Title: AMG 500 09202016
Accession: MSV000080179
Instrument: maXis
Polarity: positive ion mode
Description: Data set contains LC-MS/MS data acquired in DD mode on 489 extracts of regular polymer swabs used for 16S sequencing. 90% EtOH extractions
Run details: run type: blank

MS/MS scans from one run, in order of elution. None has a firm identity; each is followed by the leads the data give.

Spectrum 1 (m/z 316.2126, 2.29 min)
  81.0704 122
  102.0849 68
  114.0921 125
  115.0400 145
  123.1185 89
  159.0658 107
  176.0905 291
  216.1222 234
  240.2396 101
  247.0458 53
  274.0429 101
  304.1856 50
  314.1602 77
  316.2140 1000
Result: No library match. Formula: undetermined. Low-mass fragments fit 114.0921 C6H12NO+, 81.0704 C6H9+.

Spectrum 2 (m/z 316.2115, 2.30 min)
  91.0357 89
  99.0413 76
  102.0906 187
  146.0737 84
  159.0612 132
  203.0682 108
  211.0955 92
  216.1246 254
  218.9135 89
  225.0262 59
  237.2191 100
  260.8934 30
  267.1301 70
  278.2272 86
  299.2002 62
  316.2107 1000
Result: Ion formula probably C16H30NO5+. A better scan would help confirm this.

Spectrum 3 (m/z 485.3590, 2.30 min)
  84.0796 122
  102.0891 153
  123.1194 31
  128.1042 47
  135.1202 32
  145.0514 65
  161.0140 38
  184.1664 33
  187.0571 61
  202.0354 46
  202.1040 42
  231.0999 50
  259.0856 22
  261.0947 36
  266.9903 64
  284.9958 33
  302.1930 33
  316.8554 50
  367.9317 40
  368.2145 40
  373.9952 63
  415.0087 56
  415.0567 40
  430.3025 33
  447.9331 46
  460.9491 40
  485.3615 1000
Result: Peaks explained: 231.0999 C14H15O3+, 202.0354 C7H8NO6+, 84.0796 C5H10N+. Ion formula probably C26H49N2O6+.

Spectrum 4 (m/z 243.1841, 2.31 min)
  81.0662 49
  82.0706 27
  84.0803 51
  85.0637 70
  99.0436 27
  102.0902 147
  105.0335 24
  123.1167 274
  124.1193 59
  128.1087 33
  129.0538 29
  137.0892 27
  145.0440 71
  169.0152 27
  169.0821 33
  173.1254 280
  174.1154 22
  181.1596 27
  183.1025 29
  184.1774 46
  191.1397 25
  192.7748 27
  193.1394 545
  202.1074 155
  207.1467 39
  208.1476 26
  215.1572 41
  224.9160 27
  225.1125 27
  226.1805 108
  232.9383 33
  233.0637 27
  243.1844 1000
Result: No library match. Formula: undetermined. Low-mass fragments fit 123.1167 C9H15+, 84.0803 C5H10N+.

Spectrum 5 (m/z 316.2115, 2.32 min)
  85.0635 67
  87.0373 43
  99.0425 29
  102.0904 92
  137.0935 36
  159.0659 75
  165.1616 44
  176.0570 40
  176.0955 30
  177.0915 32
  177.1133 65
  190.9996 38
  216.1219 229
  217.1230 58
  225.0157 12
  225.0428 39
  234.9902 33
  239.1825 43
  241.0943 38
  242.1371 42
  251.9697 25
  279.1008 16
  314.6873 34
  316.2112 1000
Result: [M+H]+ of C16H29NO5; best candidate, uncertain: COC(=O)CCC(=O)OCCN1C(C)(C)CC(O)CC1(C)C.

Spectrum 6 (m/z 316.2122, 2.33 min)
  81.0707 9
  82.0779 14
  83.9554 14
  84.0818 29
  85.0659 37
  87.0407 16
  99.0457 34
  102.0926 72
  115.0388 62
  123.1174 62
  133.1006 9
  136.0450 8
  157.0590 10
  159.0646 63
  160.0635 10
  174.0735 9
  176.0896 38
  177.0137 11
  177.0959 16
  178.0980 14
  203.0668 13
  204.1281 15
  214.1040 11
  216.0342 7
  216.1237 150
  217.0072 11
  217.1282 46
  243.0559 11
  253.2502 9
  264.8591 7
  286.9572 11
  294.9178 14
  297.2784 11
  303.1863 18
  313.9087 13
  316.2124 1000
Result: [M+H]+ of C16H29NO5; best candidate, uncertain: COC(=O)CCC(=O)OCCN1C(C)(C)CC(O)CC1(C)C. A better scan would help confirm this. Estimated probability 0.54.
Ranked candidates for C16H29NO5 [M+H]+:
  0.54 COC(=O)CCC(=O)OCCN1C(C)(C)CC(O)CC1(C)C
  0.04 C=C(CC(=O)OC)OOCCN1C(C)(C)CC(O)CC1(C)C
  0.42 other

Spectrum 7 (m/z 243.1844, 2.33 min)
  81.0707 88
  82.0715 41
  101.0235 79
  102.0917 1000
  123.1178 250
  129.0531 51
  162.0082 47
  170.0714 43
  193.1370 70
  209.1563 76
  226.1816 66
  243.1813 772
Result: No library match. Formula: undetermined. Low-mass fragments fit 81.0707 C6H9+.

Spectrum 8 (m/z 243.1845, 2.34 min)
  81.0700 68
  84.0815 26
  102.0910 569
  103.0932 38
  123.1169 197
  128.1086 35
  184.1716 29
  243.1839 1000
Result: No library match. Formula: undetermined. Low-mass fragments fit 123.1169 C9H15+, 81.0700 C6H9+.

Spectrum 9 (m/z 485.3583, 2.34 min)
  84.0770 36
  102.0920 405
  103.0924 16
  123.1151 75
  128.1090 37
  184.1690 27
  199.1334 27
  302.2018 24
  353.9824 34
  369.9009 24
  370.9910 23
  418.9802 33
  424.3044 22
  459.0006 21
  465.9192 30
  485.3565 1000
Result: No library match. Ranked ion formulas (unconfirmed): C26H49N2O6+ (score 0.08, explains 34%). Low-mass fragments fit 102.0920 C5H12NO+.

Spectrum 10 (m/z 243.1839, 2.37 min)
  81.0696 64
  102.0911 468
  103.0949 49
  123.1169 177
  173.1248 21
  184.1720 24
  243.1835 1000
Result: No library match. Formula: undetermined. Low-mass fragments fit 123.1169 C9H15+, 81.0696 C6H9+.

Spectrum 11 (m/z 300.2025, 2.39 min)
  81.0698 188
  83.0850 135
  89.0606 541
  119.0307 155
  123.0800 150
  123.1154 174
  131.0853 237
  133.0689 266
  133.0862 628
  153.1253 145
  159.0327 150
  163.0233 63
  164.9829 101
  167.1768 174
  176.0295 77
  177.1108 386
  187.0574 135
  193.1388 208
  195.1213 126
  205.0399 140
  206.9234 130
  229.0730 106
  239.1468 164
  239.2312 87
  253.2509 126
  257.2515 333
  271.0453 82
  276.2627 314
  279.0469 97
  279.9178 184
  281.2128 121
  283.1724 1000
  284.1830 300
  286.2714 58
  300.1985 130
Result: Ion formula probably C12H30NO7+. A better scan would help confirm this.

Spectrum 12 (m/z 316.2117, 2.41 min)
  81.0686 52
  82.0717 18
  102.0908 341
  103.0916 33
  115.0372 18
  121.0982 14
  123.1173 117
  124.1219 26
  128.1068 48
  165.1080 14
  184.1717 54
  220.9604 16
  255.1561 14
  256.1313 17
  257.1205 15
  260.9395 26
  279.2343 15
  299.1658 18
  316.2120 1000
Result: [M+H]+ of C16H29NO5; best candidate, uncertain: COC(=O)CCC(=O)OCCN1C(C)(C)CC(O)CC1(C)C. A better scan would help confirm this. Estimated probability 0.54.
Ranked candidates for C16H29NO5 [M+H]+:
  0.54 COC(=O)CCC(=O)OCCN1C(C)(C)CC(O)CC1(C)C
  0.04 C=C(CC(=O)OC)OOCCN1C(C)(C)CC(O)CC1(C)C
  0.42 other

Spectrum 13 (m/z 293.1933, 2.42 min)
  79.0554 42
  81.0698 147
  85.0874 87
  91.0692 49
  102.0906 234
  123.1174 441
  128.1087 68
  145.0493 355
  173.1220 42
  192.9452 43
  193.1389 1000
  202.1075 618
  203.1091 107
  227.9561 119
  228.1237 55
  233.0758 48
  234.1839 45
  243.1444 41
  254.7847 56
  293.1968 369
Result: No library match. Formula: undetermined. Low-mass fragments fit 123.1174 C9H15+, 81.0698 C6H9+.

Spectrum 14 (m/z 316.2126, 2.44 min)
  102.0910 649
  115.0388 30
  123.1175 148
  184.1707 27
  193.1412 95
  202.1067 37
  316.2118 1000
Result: [M+H]+ of C16H29NO5; best candidate, uncertain: COC(=O)CCC(=O)OCCN1C(C)(C)CC(O)CC1(C)C. A better scan would help confirm this. Estimated probability 0.52.
Ranked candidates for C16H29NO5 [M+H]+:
  0.52 COC(=O)CCC(=O)OCCN1C(C)(C)CC(O)CC1(C)C
  0.04 C=C(CC(=O)OC)OOCCN1C(C)(C)CC(O)CC1(C)C
  0.44 other

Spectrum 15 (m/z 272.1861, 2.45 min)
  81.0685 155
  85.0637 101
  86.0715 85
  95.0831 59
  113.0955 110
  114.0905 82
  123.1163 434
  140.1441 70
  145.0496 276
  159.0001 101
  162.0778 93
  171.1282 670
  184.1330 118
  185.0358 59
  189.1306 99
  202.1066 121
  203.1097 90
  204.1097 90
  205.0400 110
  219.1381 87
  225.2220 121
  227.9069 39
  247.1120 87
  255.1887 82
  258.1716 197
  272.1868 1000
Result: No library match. Formula: undetermined. Neutral losses: C5H8O4 to 140.1441. Low-mass fragments fit 140.1441 C9H18N+, 123.1163 C9H15+.

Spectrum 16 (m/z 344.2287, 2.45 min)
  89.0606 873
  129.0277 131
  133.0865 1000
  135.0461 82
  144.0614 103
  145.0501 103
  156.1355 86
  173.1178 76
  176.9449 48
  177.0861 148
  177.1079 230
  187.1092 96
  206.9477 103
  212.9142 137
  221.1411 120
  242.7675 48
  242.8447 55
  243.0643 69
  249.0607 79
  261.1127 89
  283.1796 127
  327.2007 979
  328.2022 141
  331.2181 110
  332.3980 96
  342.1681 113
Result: Likely heptaethylene glycol, OCCOCCOCCOCCOCCOCCOCCO (C14H30O8, [M+NH4]+). A better scan would help confirm this. Estimated probability 0.89.
Ranked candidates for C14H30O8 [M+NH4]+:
  0.89 heptaethylene glycol, OCCOCCOCCOCCOCCOCCOCCO
  0.11 other
